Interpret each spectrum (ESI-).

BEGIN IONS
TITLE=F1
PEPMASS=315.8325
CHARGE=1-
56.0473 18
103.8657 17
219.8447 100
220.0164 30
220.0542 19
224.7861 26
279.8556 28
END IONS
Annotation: Likely inorganic or metal-containing ion. (p = 0.80). tR 3.7 min. CE 40.

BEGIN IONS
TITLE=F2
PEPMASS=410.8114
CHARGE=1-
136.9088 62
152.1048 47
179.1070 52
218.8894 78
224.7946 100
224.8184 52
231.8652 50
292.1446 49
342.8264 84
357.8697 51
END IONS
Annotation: Likely inorganic or metal-containing ion. (p = 0.65). tR 3.6 min. CE 40.

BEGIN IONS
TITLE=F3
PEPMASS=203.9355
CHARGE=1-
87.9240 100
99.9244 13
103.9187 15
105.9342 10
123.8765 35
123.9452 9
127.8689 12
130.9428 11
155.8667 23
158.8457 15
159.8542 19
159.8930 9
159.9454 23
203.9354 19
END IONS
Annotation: Likely inorganic or metal-containing ion. (p = 0.80). tR 3.6 min. CE 40.

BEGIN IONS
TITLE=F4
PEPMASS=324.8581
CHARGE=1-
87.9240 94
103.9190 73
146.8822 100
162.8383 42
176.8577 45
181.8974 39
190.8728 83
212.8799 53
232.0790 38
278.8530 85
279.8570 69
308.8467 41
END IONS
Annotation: Likely inorganic or metal-containing ion. (p = 0.80). tR 3.6 min. CE 40.

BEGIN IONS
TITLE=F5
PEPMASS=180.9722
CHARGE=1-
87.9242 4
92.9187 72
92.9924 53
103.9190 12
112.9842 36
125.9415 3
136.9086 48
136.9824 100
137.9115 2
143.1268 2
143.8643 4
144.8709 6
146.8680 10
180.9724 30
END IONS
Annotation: Likely inorganic or metal-containing ion. (p = 0.80). tR 3.6 min. CE 40.

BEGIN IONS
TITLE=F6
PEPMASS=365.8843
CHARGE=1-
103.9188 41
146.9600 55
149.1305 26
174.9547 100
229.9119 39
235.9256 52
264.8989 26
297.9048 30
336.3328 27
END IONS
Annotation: Likely inorganic or metal-containing ion. (p = 0.80). tR 3.7 min. CE 40.

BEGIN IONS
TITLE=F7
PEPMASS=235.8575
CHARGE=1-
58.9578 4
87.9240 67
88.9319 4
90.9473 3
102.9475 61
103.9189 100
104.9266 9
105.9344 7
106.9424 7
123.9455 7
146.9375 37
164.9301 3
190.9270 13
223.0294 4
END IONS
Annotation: Likely inorganic or metal-containing ion. (p = 0.80) The spectrum may be mixed. tR 3.6 min. CE 40.

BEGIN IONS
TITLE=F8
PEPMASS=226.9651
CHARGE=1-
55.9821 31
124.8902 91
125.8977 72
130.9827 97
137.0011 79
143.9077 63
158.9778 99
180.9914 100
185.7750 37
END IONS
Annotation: Likely inorganic or metal-containing ion. (p = 0.80) The spectrum may be mixed. tR 3.7 min. CE 40.

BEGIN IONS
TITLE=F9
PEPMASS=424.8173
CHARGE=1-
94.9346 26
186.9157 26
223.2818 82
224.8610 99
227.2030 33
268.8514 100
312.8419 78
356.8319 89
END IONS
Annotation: Likely inorganic or metal-containing ion. (p = 0.80). tR 3.7 min. CE 40.

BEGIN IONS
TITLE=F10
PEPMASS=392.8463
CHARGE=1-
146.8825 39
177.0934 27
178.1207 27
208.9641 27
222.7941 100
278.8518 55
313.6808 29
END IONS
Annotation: Likely inorganic or metal-containing ion. (p = 0.65). tR 3.7 min. CE 40.

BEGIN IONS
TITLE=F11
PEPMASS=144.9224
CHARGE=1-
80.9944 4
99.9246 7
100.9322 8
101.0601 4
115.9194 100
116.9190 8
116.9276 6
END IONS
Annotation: Reads as iron adduct ion (FeC2HO4-). (p = 0.96). tR 3.7 min. CE 40.

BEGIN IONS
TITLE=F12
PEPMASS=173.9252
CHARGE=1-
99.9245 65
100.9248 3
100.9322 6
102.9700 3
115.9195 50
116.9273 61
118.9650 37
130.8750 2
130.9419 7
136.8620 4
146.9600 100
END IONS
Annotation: Likely inorganic or metal-containing ion. (p = 0.80). tR 3.7 min. CE 40.

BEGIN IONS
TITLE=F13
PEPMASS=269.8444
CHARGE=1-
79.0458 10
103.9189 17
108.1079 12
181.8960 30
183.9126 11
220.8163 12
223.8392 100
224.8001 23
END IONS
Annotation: Likely inorganic or metal-containing ion. (p = 0.80) The spectrum may be mixed. tR 3.6 min. CE 40.

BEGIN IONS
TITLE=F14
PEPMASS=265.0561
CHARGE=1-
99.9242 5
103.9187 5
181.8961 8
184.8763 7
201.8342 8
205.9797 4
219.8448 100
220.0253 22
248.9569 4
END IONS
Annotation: Likely inorganic or metal-containing ion. (p = 0.80). tR 3.7 min. CE 40.

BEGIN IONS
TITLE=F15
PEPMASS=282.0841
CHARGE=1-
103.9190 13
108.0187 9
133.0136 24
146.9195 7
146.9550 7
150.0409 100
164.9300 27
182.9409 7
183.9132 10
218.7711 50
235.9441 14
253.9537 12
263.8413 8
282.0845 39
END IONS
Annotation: [M-H]- of C10H13N5O5; a weak lead is Guanosine, Nc1nc2c(ncn2C2OC(CO)C(O)C2O)c(=O)[nH]1 or something close to it. The spectrum may be mixed. tR 3.7 min. CE 40.

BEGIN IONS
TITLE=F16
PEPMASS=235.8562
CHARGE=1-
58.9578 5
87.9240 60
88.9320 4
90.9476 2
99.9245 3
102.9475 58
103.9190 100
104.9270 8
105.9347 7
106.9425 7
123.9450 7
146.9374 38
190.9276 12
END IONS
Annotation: Likely inorganic or metal-containing ion. (p = 0.80) The spectrum may be mixed. tR 3.6 min. CE 40.

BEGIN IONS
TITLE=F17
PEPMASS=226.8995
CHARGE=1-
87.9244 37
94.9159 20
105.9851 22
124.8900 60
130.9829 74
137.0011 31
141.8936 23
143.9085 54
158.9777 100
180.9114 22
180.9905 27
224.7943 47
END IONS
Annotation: Likely inorganic or metal-containing ion. (p = 0.80) The spectrum may be mixed. tR 3.6 min. CE 40.

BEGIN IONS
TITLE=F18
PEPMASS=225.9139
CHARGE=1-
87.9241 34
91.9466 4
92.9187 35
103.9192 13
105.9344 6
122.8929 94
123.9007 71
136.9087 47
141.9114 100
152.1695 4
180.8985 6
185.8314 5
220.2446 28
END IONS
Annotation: Likely inorganic or metal-containing ion. (p = 0.80) The spectrum may be mixed. tR 3.6 min. CE 40.

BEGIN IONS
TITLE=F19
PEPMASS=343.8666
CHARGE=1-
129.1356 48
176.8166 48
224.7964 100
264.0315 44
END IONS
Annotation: Likely inorganic or metal-containing ion. A better scan would help confirm this. (p = 0.78). tR 3.7 min. CE 40.

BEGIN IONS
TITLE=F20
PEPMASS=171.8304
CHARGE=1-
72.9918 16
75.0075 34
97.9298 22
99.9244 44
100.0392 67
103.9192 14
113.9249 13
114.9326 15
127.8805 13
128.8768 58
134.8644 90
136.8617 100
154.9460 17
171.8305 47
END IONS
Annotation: Likely inorganic or metal-containing ion. (p = 0.80) The spectrum may be mixed. tR 3.7 min. CE 40.

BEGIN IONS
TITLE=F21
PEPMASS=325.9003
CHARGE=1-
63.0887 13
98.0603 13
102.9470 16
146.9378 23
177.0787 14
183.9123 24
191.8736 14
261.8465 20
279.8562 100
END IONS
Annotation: Likely inorganic or metal-containing ion. (p = 0.80) The spectrum may be mixed. tR 3.6 min. CE 40.

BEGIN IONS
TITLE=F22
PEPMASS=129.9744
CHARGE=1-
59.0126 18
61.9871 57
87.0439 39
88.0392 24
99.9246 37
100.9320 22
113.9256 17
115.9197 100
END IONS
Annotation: Likely inorganic or metal-containing ion. (p = 0.80) The spectrum may be mixed. tR 3.7 min. CE 40.

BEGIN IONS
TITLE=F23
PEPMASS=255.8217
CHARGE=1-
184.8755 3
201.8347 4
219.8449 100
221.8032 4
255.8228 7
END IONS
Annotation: Likely inorganic or metal-containing ion. (p = 0.80). tR 3.6 min. CE 40.

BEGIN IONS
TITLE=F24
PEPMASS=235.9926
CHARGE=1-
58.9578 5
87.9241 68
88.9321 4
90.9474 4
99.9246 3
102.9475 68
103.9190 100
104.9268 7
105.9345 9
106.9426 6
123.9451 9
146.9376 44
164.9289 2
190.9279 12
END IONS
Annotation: Likely inorganic or metal-containing ion. (p = 0.80) The spectrum may be mixed. tR 3.7 min. CE 40.

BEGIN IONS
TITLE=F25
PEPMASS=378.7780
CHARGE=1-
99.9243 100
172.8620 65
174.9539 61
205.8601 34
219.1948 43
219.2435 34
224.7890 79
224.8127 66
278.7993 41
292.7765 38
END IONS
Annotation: Likely inorganic or metal-containing ion. (p = 0.65). tR 3.7 min. CE 40.

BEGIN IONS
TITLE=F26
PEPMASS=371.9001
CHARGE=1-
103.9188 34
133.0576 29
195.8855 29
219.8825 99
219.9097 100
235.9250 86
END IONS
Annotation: Likely inorganic or metal-containing ion. (p = 0.65). tR 3.6 min. CE 40.

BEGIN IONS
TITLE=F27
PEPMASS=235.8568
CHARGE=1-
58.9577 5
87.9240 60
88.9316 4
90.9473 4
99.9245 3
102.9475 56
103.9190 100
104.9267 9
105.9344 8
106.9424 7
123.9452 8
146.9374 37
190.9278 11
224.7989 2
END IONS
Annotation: Likely inorganic or metal-containing ion. (p = 0.80) The spectrum may be mixed. tR 3.6 min. CE 40.

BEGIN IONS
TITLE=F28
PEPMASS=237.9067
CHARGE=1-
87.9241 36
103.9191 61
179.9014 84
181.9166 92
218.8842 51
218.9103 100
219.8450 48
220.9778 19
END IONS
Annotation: Likely inorganic or metal-containing ion. (p = 0.80) The spectrum may be mixed. tR 3.6 min. CE 40.

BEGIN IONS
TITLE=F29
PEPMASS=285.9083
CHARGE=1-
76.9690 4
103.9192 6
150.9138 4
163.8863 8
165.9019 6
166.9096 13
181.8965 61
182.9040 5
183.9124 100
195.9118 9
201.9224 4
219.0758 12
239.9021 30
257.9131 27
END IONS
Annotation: Likely inorganic or metal-containing ion. (p = 0.80). tR 3.7 min. CE 40.

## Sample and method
Organism: Edwardsiella tarda
Mass spectrometer: Agilent 6470A
Time: 5 h
Strain: ATCC 15947
Medium: M9 minimal medium
Material: Bacterial cells
Treatment: exogenous L-arginine
This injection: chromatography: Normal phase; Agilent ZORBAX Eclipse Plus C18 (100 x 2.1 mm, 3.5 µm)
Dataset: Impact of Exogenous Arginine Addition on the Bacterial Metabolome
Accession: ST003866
